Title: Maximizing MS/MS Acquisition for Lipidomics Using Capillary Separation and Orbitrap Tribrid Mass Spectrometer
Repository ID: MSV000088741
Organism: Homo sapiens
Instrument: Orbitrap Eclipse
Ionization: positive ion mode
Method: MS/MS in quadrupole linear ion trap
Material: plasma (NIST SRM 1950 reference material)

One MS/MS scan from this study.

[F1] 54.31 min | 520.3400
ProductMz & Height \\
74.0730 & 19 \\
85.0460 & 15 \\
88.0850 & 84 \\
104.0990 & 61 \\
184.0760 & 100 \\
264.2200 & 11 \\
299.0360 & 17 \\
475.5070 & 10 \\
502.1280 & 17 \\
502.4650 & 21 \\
Tentatively the lipid LPC 18:2 (C26H50NO7P, [M+H]+). Much of the strong signal is not assigned to this ion.
